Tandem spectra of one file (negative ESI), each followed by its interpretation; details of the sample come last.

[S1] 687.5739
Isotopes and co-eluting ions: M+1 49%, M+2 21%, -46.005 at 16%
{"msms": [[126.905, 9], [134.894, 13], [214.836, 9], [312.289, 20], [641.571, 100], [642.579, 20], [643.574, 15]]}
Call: Reads as inorganic or metal-containing ion. Estimated probability 0.80. Observed at 627 s.

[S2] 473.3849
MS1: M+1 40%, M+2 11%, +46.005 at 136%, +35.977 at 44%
{"msms": [[126.904, 5], [143.108, 6, "C8H15O2-"], [219.086, 7], [457.353, 10, "C26H49O6- (loss of CH4)"], [473.387, 100, "precursor"]]}
Call: Best ion formula, uncertain: C27H53O6-. A better scan would help confirm this. Estimated probability 0.82. Observed at 630 s.

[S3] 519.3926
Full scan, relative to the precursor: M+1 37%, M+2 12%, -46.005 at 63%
{"msms": [[473.105, 5], [473.357, 7], [473.385, 100, "C27H53O6- (loss of CH2O2)"], [474.384, 30], [475.383, 13]]}
Call: Ion formula C28H55O8-; adduct and structure open. A better scan would help confirm this. Estimated probability 0.92. Observed at 619 s.

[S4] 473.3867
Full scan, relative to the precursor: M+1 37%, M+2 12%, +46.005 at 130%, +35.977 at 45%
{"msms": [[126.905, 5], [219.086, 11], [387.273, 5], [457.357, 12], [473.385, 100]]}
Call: Best ion formula, uncertain: C27H53O6-. A better scan would help confirm this. Observed at 632 s.

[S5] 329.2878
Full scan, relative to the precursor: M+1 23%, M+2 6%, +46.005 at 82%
{"msms": [[219.102, 1], [236.105, 2], [283.264, 4], [295.247, 3, "C19H35S- (loss of CH6O)"], [311.277, 6, "C20H39S- (loss of H2O)"], [312.147, 1], [312.274, 2], [313.258, 9, "C19H37OS- (loss of CH4)"], [329.289, 100, "precursor"]]}
Call: Best ion formula, uncertain: C20H41OS-. A better scan would help confirm this. Estimated probability 0.70. Observed at 624 s.

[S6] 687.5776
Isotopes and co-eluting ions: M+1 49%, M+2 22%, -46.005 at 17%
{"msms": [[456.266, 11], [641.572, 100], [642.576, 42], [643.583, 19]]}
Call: Reads as inorganic or metal-containing ion. Estimated probability 0.80. Observed at 629 s.

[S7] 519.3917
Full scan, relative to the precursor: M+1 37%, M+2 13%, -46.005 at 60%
{"msms": [[116.927, 11], [219.085, 6], [343.259, 5], [473.384, 100, "C27H53O6- (loss of CH2O2)"], [474.168, 5], [474.387, 22]]}
Call: Ion formula C28H55O8-; adduct and structure open. A better scan would help confirm this. Estimated probability 0.96. Observed at 615 s.

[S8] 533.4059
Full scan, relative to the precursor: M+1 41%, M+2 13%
{"msms": [[473.384, 100, "C27H53O6- (loss of C2H4O2)"], [474.387, 43], [475.387, 7]]}
Call: Best ion formula, uncertain: C29H57O8-. This ion alone may not settle the call. Estimated probability 0.64. Observed at 630 s.

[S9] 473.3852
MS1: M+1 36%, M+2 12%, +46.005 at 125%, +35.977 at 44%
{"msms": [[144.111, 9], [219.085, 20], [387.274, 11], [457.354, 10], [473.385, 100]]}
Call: Best ion formula, uncertain: C27H53O6-. A better scan would help confirm this. Observed at 633 s.

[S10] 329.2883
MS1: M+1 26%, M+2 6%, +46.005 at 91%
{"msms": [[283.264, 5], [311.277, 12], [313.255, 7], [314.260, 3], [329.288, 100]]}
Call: Best ion formula, uncertain: C20H41OS-. A better scan would help confirm this. Observed at 620 s.

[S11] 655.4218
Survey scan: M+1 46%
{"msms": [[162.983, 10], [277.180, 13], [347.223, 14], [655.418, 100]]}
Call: [M-H]- of C39H60O8; best candidate, uncertain: CC(C)(C)c1cc(CCC(=O)OCC(CO)(CO)COC(=O)CCc2cc(C(C)(C)C)c(O)c(C(C)(C)C)c2)cc(C(C)(C)C)c1O. Observed at 618 s.

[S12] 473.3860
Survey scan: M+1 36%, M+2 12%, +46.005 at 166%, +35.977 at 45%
{"msms": [[219.086, 9], [311.295, 9, "C20H39O2- (loss of C7H14O4)"], [457.353, 15, "C26H49O6- (loss of CH4)"], [473.385, 100, "precursor"]]}
Call: Best ion formula, uncertain: C27H53O6-. A better scan would help confirm this. Estimated probability 0.82. Observed at 615 s.

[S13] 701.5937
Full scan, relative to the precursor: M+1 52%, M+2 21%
{"msms": [[134.894, 3], [220.146, 3], [312.289, 18], [313.290, 4], [496.283, 3], [641.573, 100, "C39H77O6- (loss of C2H4O2)"], [641.668, 3], [642.575, 60], [642.904, 3], [643.570, 13]]}
Call: Best ion formula, uncertain: C41H81O8-. This ion alone may not settle the call. Estimated probability 0.55. Observed at 629 s.

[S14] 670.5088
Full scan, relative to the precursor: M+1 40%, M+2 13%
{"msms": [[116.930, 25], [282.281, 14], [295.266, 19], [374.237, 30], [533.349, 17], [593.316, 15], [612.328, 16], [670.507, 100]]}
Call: Best ion formula, uncertain: C38H72NO6S-. A better scan would help confirm this. Observed at 618 s.

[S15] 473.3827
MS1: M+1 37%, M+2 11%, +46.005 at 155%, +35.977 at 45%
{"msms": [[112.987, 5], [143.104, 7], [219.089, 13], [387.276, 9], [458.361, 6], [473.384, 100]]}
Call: Best ion formula, uncertain: C27H53O6-. A better scan would help confirm this. Observed at 620 s.

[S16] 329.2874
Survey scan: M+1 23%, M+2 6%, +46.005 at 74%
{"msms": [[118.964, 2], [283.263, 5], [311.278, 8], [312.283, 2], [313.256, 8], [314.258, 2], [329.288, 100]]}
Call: Best ion formula, uncertain: C20H41OS-. A better scan would help confirm this. Observed at 628 s.

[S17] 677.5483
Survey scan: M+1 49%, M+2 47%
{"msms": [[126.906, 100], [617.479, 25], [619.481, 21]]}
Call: Reads as inorganic or metal-containing ion. A better scan would help confirm this. Estimated probability 0.78. Observed at 629 s.

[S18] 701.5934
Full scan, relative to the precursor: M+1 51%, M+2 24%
{"msms": [[126.906, 5], [216.991, 4], [312.293, 16], [313.292, 10], [476.271, 4], [641.572, 100, "C39H77O6- (loss of C2H4O2)"], [642.577, 44], [643.579, 10]]}
Call: Best ion formula, uncertain: C41H81O8-. This ion alone may not settle the call. Estimated probability 0.54. Observed at 614 s.

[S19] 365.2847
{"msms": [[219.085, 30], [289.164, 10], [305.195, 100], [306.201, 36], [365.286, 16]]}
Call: Best ion formula, uncertain: C26H37O-. This ion alone may not settle the call. Some main peaks are unassigned, so the spectrum may be mixed. The spectrum may be mixed. Observed at 633 s.

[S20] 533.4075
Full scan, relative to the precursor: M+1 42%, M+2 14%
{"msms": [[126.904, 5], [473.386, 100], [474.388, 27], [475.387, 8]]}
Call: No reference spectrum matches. Ranked ion formulas (unconfirmed): C29H57O8- 0.20. Losses from the precursor: C2H4O2 to 473.386. Observed at 614 s.

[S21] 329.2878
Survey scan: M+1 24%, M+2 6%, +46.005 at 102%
{"msms": [[283.264, 5], [284.268, 4], [311.278, 6, "C20H39S- (loss of H2O)"], [313.258, 7, "C19H37OS- (loss of CH4)"], [314.256, 2], [329.289, 100, "precursor"]]}
Call: Best ion formula, uncertain: C20H41OS-. A better scan would help confirm this. Estimated probability 0.70. Observed at 615 s.

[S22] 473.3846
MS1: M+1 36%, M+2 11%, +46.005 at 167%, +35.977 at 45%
{"msms": [[219.085, 11], [309.281, 10, "C20H37O2- (loss of C7H16O4)"], [457.353, 15, "C26H49O6- (loss of CH4)"], [473.385, 100, "precursor"]]}
Call: Best ion formula, uncertain: C27H53O6-. A better scan would help confirm this. Estimated probability 0.82. Observed at 617 s.

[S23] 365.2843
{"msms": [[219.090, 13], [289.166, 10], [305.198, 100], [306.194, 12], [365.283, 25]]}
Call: Best ion formula, uncertain: C26H37O-. This ion alone may not settle the call. Some main peaks are unassigned, so the spectrum may be mixed. The spectrum may be mixed. Observed at 632 s.

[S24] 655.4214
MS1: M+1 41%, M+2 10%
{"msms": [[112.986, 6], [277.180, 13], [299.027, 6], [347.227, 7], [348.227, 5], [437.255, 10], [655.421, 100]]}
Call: Ion formula C39H59O8-; adduct and structure open. A better scan would help confirm this. Observed at 622 s.

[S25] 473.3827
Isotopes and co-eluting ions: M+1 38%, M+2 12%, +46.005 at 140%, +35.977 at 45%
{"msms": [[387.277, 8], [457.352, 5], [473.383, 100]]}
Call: Best ion formula, uncertain: C27H53O6-. A better scan would help confirm this. Observed at 628 s.

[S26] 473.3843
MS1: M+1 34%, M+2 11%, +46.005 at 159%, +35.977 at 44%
{"msms": [[143.107, 7, "C8H15O2-"], [219.088, 10, "C9H15O6-"], [388.282, 9], [457.352, 9, "C26H49O6- (loss of CH4)"], [457.370, 8], [473.384, 100, "precursor"]]}
Call: Best ion formula, uncertain: C27H53O6-. A better scan would help confirm this. Estimated probability 0.82. Observed at 618 s.

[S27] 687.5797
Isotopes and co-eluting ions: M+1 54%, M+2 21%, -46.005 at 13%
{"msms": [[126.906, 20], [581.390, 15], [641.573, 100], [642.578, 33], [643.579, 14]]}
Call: Reads as inorganic or metal-containing ion. Estimated probability 0.80. Observed at 611 s.

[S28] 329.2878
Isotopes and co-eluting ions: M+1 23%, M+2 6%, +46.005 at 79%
{"msms": [[283.260, 2], [311.278, 7, "C20H39S- (loss of H2O)"], [313.258, 11, "C19H37OS- (loss of CH4)"], [329.287, 100, "precursor"]]}
Call: Best ion formula, uncertain: C20H41OS-. A better scan would help confirm this. Estimated probability 0.70. Observed at 626 s.

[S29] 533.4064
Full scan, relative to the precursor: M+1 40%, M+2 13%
{"msms": [[126.905, 3], [473.385, 100, "C27H53O6- (loss of C2H4O2)"], [474.387, 30], [475.391, 6]]}
Call: Best ion formula, uncertain: C29H57O8-. This ion alone may not settle the call. Estimated probability 0.66. Observed at 621 s.

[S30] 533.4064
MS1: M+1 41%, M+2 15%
{"msms": [[473.384, 100, "C27H53O6- (loss of C2H4O2)"], [474.386, 31], [475.382, 6]]}
Call: Best ion formula, uncertain: C29H57O8-. This ion alone may not settle the call. Estimated probability 0.68. Observed at 633 s.

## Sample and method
Organism or sample type: Asparagopsis taxiformis
Acquired on: Bruker timsTOF
Material: gametophyte thalli
Sample: fractiontype: no; sample source: sample; chromatography: Reversed phase; Phenomenex Kinetex C18 (50 x 2.1mm,1.7um); temp: no
Project: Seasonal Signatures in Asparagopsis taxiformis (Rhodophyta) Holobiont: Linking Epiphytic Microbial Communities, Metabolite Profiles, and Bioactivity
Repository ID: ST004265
